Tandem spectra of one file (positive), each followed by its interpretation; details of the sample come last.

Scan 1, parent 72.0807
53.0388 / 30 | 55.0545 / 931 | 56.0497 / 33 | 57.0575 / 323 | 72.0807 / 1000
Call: Likely formula C4H9N ([M+H]+, ion C4H10N+). Estimated probability 0.92. It comes off at 436 s.
Candidates, with the chance of each: Pyrrolidine, C1CCNC1 as [M+H]+ 0.19 | 1-amino-2-methylpropan-2-ol, CC(C)(O)CN as [M+H-H2O]+ 0.05 | other 0.76
Assigned peaks: 55.0545 C4H7+ | 72.0807 C4H10N+ (precursor)

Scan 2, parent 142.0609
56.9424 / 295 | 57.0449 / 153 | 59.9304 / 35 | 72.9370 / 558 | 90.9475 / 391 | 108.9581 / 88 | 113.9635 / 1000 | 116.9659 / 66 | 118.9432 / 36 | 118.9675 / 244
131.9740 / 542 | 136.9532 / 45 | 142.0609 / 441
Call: Reads as inorganic or metal-containing ion. Estimated probability 0.80. It comes off at 436 s.

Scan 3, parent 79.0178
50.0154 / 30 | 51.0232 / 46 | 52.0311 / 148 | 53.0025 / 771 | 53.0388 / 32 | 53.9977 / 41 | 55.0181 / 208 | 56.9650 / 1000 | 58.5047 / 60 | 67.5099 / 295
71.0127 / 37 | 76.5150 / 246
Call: Composition C5H3O+; not identified further. May be an in-source fragment. It comes off at 437 s.

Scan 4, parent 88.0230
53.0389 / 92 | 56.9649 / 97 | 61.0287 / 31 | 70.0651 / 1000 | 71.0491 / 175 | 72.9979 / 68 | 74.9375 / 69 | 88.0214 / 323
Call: No formula scored well. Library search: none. It comes off at 437 s.

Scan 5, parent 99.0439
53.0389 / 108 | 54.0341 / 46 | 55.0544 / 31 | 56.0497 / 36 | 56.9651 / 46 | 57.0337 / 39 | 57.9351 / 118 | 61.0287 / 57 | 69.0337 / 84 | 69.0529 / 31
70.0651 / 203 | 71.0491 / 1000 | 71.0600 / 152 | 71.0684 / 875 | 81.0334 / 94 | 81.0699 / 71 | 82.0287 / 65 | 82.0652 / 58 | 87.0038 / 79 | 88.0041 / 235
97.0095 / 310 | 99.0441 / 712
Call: Precursor loses CO to 71.0491, CH2O2 to 53.0389. Low-mass fragments fit 81.0334 C5H5O+, 71.0491 C4H7O+, 69.0337 C4H5O+, 61.0287 C2H5O2+, 53.0389 C4H5+. No formula scored well. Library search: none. It comes off at 440 s.

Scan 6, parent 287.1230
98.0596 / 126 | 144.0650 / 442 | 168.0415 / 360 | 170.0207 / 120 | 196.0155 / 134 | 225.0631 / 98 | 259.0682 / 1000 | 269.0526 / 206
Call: Composition C12H19N2O6+; not identified further. This scan alone may not settle the call. It comes off at 441 s.

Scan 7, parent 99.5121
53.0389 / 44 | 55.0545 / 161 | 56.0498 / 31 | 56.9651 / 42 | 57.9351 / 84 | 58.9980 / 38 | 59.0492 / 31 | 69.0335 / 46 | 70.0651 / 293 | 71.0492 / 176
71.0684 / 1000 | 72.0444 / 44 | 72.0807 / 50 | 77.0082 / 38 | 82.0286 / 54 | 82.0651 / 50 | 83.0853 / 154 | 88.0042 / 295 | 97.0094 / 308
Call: No formula scored well. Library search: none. It comes off at 442 s.

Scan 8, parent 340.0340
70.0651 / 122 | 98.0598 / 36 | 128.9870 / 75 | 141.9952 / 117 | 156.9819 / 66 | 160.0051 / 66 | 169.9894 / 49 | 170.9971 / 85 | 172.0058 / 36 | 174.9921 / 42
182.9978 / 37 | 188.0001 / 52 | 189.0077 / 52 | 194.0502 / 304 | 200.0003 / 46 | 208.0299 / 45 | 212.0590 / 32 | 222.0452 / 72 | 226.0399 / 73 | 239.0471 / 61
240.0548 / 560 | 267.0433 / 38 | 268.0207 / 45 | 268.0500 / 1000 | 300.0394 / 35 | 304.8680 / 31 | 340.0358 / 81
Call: Reads as iron adduct ion (FeC12H16N2O6+). Estimated probability 0.63. It comes off at 443 s.

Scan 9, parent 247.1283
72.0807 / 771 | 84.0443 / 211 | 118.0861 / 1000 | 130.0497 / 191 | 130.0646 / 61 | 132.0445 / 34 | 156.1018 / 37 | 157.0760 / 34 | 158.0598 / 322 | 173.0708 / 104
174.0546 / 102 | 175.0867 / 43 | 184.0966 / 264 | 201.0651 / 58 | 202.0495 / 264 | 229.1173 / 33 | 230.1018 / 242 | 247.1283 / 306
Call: Tentatively gamma-glutamylvaline, CC(C)C(NC(=O)CCC(N)C(=O)O)C(=O)O (C10H18N2O5, [M+H]+). Likely class: Carboxylic acids and derivatives. Estimated probability 0.68. It comes off at 443 s.
Candidates for C10H18N2O5 [M+H]+, with the chance of each: gamma-glutamylvaline, CC(C)C(NC(=O)CCC(N)C(=O)O)C(=O)O 0.68 | 2-amino-5-[[(1S)-1-carboxybutyl]amino]-5-oxopentanoic acid, CCCC(NC(=O)CCC(N)C(=O)O)C(=O)O 0.04 | other 0.28
Assigned peaks: 72.0807 C4H10N+ | 84.0443 C4H6NO+ | 118.0861 C5H12NO2+ | 130.0497 C5H8NO3+ | 130.0646 C9H8N+ | 158.0598 C10H8NO+ | 175.0867 C10H11N2O+ | 184.0966 C9H14NO3+ | 230.1018 C10H16NO5+ | 247.1283 C10H19N2O5+ (precursor)

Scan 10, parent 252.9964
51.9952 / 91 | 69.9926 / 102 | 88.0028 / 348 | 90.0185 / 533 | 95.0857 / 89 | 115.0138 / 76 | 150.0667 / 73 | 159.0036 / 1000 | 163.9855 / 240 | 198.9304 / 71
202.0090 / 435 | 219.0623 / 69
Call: Tentative formulas, best first: C5H6ClN4O6+ (score 0.09, explains 80%). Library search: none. It comes off at 443 s.

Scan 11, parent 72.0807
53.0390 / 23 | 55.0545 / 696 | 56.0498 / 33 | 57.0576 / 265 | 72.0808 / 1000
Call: Composition C4H10N+; not identified further. May be an in-source fragment. Estimated probability 1.00. It comes off at 443 s.
Assigned peaks: 55.0545 C4H7+ | 56.0498 C3H6N+ | 72.0808 C4H10N+ (precursor)

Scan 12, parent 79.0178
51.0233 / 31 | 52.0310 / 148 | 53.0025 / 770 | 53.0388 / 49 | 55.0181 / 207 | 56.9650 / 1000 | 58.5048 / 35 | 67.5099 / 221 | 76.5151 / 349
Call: Composition C5H3O+; not identified further. May be an in-source fragment. It comes off at 444 s.

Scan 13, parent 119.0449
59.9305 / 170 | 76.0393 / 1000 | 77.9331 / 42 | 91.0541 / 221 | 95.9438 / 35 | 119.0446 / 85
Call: Likely Hydantoic acid, NC(=O)NCC(=O)O (C3H6N2O3, [M+H]+). Likely class: Carboxylic acids and derivatives. Estimated probability 0.79. It comes off at 446 s.
Candidates for C3H6N2O3 [M+H]+, with the chance of each: Hydantoic acid, NC(=O)NCC(=O)O 0.79 | other 0.21
Assigned peaks: 76.0393 C2H6NO2+ | 119.0446 C3H7N2O3+ (precursor)

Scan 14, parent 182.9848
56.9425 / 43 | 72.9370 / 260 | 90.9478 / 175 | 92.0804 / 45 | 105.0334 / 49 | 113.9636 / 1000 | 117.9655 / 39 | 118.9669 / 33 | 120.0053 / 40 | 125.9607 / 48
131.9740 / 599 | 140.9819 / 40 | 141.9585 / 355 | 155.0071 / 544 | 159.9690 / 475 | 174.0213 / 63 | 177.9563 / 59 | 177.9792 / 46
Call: Reads as inorganic or metal-containing ion. Estimated probability 0.80. It comes off at 446 s.

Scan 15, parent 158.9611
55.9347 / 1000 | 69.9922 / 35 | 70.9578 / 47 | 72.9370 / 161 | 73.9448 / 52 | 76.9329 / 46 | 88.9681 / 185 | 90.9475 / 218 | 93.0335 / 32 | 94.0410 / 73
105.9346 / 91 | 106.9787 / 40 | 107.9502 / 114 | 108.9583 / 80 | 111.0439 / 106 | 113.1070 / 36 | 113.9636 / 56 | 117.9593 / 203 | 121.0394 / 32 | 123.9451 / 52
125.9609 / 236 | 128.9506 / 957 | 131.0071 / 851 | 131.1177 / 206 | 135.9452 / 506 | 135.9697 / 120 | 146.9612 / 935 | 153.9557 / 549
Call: Reads as inorganic or metal-containing ion. Estimated probability 0.80. It comes off at 447 s.

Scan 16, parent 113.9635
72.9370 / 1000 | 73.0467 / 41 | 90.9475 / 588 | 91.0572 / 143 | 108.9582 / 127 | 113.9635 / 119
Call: Reads as iron adduct ion (FeC2H4NO+). Estimated probability 0.97. It comes off at 447 s.

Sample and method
Organism: Homo sapiens
This injection: material: plasma; method: LC-MS/MS positive, data-dependent MS2 setting IE2
Project: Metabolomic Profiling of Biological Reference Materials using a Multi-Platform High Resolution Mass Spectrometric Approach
Tags: Metabolomics, Biofluid
